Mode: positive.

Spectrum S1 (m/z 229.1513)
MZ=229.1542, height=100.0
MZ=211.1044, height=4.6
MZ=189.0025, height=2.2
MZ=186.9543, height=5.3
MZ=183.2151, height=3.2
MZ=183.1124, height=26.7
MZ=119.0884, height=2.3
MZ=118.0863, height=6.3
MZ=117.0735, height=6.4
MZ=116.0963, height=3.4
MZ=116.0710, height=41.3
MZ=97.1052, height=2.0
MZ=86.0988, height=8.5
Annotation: Low-mass fragments fit 118.0863 C5H12NO2+. It comes off at 99 s.

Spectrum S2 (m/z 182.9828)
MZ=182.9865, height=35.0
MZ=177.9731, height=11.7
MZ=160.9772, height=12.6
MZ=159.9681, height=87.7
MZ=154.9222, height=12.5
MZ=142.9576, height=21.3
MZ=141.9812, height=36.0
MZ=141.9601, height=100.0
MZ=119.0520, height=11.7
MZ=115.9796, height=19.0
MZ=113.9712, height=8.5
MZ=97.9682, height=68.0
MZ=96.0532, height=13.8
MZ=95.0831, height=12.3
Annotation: Likely inorganic or metal-containing ion. Confidence 0.80. It comes off at 54 s.

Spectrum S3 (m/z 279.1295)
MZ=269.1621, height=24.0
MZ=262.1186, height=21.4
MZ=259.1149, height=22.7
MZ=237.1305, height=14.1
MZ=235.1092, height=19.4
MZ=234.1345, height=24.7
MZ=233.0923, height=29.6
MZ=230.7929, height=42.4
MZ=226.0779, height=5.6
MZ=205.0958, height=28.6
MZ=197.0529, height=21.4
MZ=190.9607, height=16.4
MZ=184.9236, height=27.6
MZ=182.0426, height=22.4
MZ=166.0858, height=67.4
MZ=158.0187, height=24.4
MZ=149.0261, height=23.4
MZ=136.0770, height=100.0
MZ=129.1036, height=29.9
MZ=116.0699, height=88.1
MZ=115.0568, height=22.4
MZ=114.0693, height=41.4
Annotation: Low-mass fragments fit 116.0699 C5H10NO2+. It comes off at 74 s.

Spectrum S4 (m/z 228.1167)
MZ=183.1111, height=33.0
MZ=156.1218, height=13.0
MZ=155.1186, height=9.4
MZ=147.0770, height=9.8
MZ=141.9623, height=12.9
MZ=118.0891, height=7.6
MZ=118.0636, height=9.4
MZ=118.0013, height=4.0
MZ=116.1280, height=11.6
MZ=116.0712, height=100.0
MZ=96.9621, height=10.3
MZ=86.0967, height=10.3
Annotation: Low-mass fragments fit 86.0967 C5H12N+. It comes off at 84 s.

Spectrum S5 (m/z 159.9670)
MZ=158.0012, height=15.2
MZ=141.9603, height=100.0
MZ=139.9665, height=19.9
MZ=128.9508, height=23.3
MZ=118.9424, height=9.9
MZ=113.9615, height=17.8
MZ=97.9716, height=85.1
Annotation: Likely inorganic or metal-containing ion. A better scan would help confirm this. Confidence 0.72. It comes off at 69 s.

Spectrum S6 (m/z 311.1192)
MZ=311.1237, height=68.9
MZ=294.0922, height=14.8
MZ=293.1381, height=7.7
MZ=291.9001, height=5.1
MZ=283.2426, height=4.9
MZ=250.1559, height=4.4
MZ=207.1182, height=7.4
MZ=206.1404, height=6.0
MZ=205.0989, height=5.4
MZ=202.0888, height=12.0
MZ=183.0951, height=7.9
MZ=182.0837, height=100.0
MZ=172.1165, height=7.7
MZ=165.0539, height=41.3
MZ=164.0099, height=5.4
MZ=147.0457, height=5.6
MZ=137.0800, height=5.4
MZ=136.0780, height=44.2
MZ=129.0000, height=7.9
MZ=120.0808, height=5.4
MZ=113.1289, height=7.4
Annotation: Ranked ion formulas (unconfirmed): C13H19N4O3S+ (82% of fragment height). Precursor loses NH3 to 294.0922. It comes off at 52 s.

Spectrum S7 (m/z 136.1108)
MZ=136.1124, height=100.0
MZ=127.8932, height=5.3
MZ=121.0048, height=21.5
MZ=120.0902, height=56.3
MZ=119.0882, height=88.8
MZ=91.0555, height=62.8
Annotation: The ion is C9H14N+. It comes off at 103 s.

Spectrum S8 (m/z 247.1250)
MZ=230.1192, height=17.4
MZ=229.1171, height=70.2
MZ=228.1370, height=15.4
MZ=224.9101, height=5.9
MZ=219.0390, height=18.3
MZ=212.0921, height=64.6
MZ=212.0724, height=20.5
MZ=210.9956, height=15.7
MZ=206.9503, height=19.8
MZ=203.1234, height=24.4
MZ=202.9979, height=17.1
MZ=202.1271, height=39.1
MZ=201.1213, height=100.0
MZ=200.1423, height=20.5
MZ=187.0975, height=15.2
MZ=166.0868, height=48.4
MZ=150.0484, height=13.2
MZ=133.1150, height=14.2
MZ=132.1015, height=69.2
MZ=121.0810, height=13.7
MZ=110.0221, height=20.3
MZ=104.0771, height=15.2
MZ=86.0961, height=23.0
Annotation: Precursor loses CH2O2 to 201.1213. Low-mass fragments fit 86.0961 C5H12N+. It comes off at 48 s.

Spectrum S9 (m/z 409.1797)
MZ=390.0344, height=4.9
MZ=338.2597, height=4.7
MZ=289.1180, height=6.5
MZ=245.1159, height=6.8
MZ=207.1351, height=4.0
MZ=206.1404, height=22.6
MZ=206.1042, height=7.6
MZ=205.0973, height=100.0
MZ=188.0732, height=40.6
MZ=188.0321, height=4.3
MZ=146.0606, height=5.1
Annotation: Ranked ion formulas (unconfirmed): C20H29N2O5S+ (85% of fragment height). It comes off at 81 s.

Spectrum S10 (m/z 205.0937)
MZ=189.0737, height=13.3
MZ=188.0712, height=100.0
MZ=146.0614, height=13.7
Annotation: Ion formula probably C9H14N2NaO2+. Another ion of the same compound would help confirm this. Much of the strong signal is not assigned to this ion. It comes off at 63 s.

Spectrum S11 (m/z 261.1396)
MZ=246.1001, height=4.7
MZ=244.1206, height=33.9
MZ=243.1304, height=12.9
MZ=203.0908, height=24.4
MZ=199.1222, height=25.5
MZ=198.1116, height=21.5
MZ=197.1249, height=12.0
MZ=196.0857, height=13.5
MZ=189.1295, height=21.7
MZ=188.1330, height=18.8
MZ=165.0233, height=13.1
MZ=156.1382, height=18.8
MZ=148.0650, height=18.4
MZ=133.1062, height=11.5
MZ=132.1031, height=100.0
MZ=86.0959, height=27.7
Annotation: Precursor loses H2O to 243.1304, CH2O2 + H2O to 197.1249. Low-mass fragments fit 86.0959 C5H12N+. It comes off at 85 s.

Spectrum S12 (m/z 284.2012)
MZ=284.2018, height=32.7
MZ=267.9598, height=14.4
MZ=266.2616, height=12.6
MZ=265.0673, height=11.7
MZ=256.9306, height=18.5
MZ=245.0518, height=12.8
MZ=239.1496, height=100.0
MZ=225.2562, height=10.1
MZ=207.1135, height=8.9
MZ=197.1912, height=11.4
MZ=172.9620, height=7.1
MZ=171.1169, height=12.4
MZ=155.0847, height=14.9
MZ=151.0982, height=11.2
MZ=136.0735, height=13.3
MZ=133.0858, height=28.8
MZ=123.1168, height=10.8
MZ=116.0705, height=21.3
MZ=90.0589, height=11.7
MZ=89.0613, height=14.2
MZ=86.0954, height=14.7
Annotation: Low-mass fragments fit 89.0613 C4H9O2+, 86.0954 C5H12N+. It comes off at 106 s.

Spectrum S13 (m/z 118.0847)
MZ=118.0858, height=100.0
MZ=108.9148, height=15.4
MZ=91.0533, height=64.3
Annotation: Ion formula probably C5H12NO2+. A better scan would help confirm this. It comes off at 106 s.

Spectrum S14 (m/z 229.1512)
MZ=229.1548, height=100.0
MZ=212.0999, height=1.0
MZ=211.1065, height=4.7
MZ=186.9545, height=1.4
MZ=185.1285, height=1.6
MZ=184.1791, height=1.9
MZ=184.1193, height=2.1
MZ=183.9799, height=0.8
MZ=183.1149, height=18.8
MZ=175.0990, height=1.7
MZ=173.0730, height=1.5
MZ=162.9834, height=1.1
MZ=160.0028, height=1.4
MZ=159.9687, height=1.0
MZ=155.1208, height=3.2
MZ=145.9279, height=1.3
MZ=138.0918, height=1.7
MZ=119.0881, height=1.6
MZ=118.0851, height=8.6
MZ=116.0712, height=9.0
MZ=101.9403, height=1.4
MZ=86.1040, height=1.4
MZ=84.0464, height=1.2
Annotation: Low-mass fragments fit 118.0851 C5H12NO2+. It comes off at 57 s.

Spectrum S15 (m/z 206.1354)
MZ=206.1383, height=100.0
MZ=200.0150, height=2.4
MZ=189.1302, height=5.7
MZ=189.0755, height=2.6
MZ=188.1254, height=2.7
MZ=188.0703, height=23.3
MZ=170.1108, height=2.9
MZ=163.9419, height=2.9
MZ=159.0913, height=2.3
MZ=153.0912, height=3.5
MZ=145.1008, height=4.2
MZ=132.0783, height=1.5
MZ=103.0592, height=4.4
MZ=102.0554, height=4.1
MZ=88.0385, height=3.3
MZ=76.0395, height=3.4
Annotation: Precursor loses H2O to 188.1254. It comes off at 95 s.

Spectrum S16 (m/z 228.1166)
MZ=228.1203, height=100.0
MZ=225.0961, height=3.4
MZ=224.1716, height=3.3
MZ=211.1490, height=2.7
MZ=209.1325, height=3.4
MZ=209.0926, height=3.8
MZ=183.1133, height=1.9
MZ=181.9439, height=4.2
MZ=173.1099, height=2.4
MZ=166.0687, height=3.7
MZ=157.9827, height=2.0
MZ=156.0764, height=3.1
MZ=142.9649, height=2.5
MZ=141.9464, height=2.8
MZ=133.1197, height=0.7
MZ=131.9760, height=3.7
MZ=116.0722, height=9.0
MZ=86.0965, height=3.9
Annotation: Low-mass fragments fit 86.0965 C5H12N+. It comes off at 47 s.

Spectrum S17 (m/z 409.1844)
MZ=361.1241, height=17.6
MZ=329.0406, height=13.4
MZ=301.0475, height=9.9
MZ=231.9924, height=12.0
MZ=226.1082, height=17.6, annotation=C11H16NO4+
MZ=207.1426, height=31.1
MZ=206.1369, height=48.9
MZ=206.1018, height=24.0
MZ=205.2428, height=4.8
MZ=205.0965, height=100.0, annotation=C11H13N2O2+
MZ=189.0707, height=12.8, annotation=C15H9+
MZ=188.1380, height=13.2, annotation=C8H18N3O2+
MZ=188.0713, height=54.6, annotation=C11H10NO2+
MZ=170.1185, height=15.8, annotation=C9H16NO2+
MZ=157.0949, height=5.3
MZ=146.0682, height=18.1
Annotation: Ion formula probably C22H25N4O4+. Confidence 0.84. It comes off at 73 s.

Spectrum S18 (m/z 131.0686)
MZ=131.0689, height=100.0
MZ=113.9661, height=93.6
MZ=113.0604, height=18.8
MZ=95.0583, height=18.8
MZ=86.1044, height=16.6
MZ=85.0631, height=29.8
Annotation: The ion is C6H11O3+. A better scan would help confirm this. It comes off at 51 s.

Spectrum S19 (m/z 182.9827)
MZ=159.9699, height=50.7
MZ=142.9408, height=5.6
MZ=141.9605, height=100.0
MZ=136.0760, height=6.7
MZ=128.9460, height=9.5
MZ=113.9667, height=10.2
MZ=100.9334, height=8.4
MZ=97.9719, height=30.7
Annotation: Likely inorganic or metal-containing ion. Confidence 0.80. It comes off at 85 s.

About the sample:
Sample origin: Homo sapiens
Acquired on: maXis
Study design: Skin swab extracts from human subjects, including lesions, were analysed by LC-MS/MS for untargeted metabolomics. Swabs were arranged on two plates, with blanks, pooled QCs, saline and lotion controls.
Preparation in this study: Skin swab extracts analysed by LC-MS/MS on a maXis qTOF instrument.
Material: skin swab extract
Project: skin swabs
MassIVE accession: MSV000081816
